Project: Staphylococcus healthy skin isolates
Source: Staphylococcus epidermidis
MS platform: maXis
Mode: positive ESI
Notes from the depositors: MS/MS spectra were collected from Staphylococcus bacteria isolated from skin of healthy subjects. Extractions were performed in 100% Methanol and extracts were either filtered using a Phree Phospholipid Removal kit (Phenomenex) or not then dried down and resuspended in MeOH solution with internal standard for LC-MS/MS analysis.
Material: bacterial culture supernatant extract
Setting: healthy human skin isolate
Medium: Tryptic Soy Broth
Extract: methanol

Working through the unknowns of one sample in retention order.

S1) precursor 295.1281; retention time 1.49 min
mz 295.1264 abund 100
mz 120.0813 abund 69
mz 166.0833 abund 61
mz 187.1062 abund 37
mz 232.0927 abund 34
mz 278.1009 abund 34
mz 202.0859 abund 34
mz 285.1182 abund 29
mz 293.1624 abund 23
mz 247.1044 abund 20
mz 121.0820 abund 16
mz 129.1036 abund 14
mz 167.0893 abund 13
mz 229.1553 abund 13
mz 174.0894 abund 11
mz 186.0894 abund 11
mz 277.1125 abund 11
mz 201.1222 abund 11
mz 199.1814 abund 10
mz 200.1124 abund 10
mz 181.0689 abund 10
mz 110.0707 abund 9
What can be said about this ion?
Tentatively Glutamylphenylalanine, NC(CCC(=O)NC(Cc1ccccc1)C(=O)O)C(=O)O (C14H18N2O5, [M+H]+).

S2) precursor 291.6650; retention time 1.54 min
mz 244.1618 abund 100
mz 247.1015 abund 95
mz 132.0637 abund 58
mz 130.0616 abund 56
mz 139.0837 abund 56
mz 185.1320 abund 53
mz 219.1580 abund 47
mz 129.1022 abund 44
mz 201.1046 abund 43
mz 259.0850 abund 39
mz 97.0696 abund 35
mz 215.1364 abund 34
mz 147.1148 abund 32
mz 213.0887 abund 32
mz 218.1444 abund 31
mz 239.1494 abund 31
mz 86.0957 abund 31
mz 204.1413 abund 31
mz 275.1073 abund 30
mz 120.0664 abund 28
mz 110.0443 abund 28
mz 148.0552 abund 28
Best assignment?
Low-mass fragments fit 86.0957 C5H12N+.

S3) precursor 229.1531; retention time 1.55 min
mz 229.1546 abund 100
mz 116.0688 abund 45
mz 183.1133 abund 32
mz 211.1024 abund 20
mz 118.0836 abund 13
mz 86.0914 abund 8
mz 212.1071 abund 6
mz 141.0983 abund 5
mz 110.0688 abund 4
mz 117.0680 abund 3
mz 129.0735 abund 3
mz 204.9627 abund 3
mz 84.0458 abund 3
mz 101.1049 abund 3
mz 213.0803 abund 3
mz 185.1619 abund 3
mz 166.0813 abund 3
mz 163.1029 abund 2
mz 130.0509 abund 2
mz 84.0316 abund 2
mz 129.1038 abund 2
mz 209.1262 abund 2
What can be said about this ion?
Best ion formula, uncertain: C11H21N2O3+. Class: Carboxylic acids and derivatives. Confidence 0.69.
Peak assignments: 229.1546 C11H21N2O3+ precursor; 183.1133 C9H15N2O2+ loss of C2H6O; 130.0509 C5H8NO3+ loss of C6H13N; 129.1038 C6H13N2O+; 117.0680 C9H9+; 116.0688 C5H10NO2+; 84.0458 C4H6NO+
Ranked candidates for C11H20N2O3 [M+H]+: H-Ile-Pro-OH, CCC(C)C(N)C(=O)N1CCCC1C(=O)O: 12%; Leucylproline, CC(C)CC(N)C(=O)N1CCCC1C(=O)O: 11%; none of these: 77%

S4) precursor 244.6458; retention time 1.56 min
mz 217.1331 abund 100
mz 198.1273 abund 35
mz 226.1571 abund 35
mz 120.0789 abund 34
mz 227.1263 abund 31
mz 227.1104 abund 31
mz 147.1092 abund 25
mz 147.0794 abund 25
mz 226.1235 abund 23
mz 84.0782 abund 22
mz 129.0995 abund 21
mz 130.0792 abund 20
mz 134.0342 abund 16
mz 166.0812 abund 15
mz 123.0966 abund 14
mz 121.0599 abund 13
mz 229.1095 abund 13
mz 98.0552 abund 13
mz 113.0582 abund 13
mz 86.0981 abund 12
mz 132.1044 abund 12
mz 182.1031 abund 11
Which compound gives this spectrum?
No confident match or formula.

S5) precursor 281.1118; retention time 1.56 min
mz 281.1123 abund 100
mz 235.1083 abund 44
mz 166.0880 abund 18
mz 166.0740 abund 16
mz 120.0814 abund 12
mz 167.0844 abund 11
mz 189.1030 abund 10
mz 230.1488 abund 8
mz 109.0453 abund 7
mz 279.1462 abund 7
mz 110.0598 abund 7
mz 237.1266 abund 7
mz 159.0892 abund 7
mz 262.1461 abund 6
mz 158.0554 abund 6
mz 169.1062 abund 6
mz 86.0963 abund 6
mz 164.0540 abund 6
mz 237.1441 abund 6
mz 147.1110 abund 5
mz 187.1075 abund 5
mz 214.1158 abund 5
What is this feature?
[M+H]+ of C13H16N2O5; probably Asp-Phe, NC(CC(=O)O)C(=O)NC(Cc1ccccc1)C(=O)O or a near isomer. This scan alone may not settle the call. Confidence 0.81.
Peak assignments: 281.1123 C13H17N2O5+ precursor; 235.1083 C12H15N2O3+ loss of CH2O2; 189.1030 C11H13N2O+ loss of C2H4O4; 164.0540 C5H10NO5+; 120.0814 C8H10N+; 110.0598 C6H8NO+; 86.0963 C5H12N+
Ranked candidates for C13H16N2O5 [M+H]+: Asp-Phe, NC(CC(=O)O)C(=O)NC(Cc1ccccc1)C(=O)O: 29%; beta-aspartyl-phenylalanine, NC(CC(=O)NC(Cc1ccccc1)C(=O)O)C(=O)O: 19%; H-phe-asp-oh, NC(Cc1ccccc1)C(=O)NC(CC(=O)O)C(=O)O: 15%; none of these: 37%

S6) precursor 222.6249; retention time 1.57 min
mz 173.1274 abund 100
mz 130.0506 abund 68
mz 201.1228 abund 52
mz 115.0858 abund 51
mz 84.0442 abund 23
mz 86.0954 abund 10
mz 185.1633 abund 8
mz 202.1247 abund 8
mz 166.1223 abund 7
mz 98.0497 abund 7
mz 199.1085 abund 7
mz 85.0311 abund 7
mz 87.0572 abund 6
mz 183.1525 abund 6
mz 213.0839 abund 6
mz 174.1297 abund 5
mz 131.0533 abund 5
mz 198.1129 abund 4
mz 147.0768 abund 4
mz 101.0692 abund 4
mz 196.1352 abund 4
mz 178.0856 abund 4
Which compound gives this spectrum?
Unknown.

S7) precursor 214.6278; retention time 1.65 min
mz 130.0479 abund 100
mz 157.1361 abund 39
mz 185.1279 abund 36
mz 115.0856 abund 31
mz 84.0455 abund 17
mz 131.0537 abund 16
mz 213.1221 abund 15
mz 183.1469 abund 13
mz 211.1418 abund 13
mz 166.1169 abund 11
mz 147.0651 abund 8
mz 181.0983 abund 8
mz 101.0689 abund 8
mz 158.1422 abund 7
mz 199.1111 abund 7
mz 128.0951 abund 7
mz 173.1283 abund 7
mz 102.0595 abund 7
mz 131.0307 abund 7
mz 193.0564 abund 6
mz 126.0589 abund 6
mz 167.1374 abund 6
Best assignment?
Not annotated.

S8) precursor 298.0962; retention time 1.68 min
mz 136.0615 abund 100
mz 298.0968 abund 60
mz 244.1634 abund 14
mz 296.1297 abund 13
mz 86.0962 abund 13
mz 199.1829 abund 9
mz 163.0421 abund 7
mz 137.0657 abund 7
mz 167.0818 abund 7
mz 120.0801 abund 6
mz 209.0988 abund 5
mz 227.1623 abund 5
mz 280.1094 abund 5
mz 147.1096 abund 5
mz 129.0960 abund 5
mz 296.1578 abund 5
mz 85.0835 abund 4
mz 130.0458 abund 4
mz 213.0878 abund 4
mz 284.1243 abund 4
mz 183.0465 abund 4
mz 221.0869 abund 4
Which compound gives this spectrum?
Tentatively 5'-methylthioadenosine, CSCC1OC(n2cnc3c(N)ncnc32)C(O)C1O (C11H15N5O3S, [M+H]+). This scan alone may not settle the call. Confidence 0.53.
Peak assignments: 298.0968 C11H16N5O3S+ precursor; 167.0818 C8H11N2O2+; 163.0421 C6H11O3S+; 136.0615 C5H6N5+; 120.0801 C8H10N+; 86.0962 C5H12N+
Ranked candidates for C11H15N5O3S [M+H]+: 5'-methylthioadenosine, CSCC1OC(n2cnc3c(N)ncnc32)C(O)C1O: 53%; CSC1C(O)C(CO)OC1n1cnc2c(N)ncnc21: 9%; CC1(n2cnc3c(N)ncnc32)OC(CO)C(O)C1S: 4%; none of these: 34%

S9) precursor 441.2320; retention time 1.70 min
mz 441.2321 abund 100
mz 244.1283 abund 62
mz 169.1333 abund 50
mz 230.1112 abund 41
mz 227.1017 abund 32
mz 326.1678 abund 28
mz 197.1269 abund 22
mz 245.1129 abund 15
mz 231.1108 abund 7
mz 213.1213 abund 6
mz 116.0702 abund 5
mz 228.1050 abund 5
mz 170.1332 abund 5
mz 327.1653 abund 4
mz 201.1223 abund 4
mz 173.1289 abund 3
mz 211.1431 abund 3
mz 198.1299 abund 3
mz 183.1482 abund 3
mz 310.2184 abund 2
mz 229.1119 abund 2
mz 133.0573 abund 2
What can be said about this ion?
Likely formula C20H32N4O7 ([M+H]+, ion C20H33N4O7+). Confidence 0.80.
Peak assignments: 441.2321 C20H33N4O7+ precursor; 327.1653 C14H23N4O5+; 326.1678 C15H24N3O5+; 245.1129 C10H17N2O5+; 244.1283 C10H18N3O4+; 230.1112 C9H16N3O4+; 227.1017 C10H15N2O4+; 211.1431 C11H19N2O2+; 201.1223 C9H17N2O3+; 197.1269 C10H17N2O2+; 183.1482 C10H19N2O+; 173.1289 C8H17N2O2+; 169.1333 C9H17N2O+; 116.0702 C5H10NO2+
Ranked candidates for C20H32N4O7 [M+H]+: CC(C)C(NC(=O)C1CCCN1)C(=O)NC(CCC(=O)O)C(=O)N1CCCC1C(=O)O (in silico): 11%; none of these: 89%

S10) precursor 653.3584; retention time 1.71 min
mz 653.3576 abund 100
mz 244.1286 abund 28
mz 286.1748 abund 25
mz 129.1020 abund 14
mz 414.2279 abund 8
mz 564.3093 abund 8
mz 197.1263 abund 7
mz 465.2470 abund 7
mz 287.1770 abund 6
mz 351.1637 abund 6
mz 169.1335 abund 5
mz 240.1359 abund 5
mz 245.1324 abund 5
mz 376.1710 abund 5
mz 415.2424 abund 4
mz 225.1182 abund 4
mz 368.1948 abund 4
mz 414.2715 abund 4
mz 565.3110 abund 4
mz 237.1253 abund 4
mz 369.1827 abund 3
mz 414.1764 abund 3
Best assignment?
Likely formula C29H48N8O9 ([M+H]+, ion C29H49N8O9+). This scan alone may not settle the call. Confidence 0.82.
Peak assignments: 653.3576 C29H49N8O9+ precursor; 564.3093 C26H42N7O7+ loss of C3H7NO2; 169.1335 C9H17N2O+; 129.1020 C6H13N2O+

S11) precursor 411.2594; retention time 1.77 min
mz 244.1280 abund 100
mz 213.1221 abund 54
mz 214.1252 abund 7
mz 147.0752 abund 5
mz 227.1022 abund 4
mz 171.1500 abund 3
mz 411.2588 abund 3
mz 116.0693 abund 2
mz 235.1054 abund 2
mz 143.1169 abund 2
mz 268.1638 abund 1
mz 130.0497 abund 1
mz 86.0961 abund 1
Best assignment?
[M+H]+ of C20H34N4O5; probably CC(C)C(N)C(=O)NC(C(=O)N1CCCC1C(=O)N1CCCC1C(=O)O)C(C)C or a near isomer. Confidence 0.74.
Peak assignments: 411.2588 C20H35N4O5+ precursor; 244.1280 C10H18N3O4+; 227.1022 C10H15N2O4+; 213.1221 C10H17N2O3+; 147.0752 C5H11N2O3+
Ranked candidates for C20H34N4O5 [M+H]+: CC(C)C(N)C(=O)NC(C(=O)N1CCCC1C(=O)N1CCCC1C(=O)O)C(C)C: 74%; none of these: 26%

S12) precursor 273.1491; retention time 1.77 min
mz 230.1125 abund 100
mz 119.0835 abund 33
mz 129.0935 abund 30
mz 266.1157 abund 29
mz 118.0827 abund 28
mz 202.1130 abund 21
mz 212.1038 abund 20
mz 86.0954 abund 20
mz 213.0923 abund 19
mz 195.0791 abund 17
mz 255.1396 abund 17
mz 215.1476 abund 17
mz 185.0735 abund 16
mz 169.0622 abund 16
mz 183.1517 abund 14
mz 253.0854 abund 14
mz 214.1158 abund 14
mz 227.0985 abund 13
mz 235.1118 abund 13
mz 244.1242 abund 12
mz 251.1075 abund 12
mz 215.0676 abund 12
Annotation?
Precursor loses H2O to 255.1396. Low-mass fragments fit 86.0954 C5H12N+.

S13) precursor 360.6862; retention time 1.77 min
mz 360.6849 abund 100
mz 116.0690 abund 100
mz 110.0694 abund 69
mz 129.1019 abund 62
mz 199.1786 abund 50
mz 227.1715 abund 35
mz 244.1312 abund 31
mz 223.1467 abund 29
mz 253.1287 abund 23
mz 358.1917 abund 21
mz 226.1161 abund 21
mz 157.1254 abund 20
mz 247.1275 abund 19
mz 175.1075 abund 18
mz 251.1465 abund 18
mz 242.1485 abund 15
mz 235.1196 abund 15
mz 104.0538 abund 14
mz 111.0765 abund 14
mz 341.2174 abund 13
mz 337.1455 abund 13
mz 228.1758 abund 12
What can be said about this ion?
Low-mass fragments fit 116.0690 C5H10NO2+.

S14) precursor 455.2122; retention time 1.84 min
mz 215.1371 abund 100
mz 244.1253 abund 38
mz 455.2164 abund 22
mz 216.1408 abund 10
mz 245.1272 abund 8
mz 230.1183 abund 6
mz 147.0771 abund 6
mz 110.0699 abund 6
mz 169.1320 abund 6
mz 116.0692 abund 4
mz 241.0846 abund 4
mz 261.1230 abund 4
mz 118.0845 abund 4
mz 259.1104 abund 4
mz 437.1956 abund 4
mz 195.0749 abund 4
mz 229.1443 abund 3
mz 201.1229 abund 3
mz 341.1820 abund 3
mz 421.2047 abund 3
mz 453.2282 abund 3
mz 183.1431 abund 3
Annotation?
Likely formula C20H30N4O8 ([M+H]+, ion C20H31N4O8+). This scan alone may not settle the call. Confidence 0.86.
Peak assignments: 455.2164 C20H31N4O8+ precursor; 261.1230 C14H17N2O3+; 241.0846 C15H13O3+; 230.1183 C14H16NO2+; 215.1371 C10H19N2O3+; 169.1320 C9H17N2O+; 147.0771 C5H11N2O3+; 110.0699 C5H8N3+
Ranked candidates for C20H30N4O8 [M+H]+: CC(C)C(NC(=O)C1CCCN1C(=O)C(CCC(=O)O)NC(=O)C1CCC(=O)N1)C(=O)O (in silico): 13%; none of these: 87%

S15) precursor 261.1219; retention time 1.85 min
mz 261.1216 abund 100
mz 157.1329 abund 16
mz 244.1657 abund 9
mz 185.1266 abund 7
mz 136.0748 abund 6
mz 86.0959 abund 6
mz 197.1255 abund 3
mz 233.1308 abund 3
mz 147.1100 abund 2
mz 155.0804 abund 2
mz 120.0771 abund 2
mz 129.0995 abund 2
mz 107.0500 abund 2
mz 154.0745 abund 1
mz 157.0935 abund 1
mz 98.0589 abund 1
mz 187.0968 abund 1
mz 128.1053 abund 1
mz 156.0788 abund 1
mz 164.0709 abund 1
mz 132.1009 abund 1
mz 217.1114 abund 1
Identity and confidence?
Composition C14H17N2O3+; not identified further.
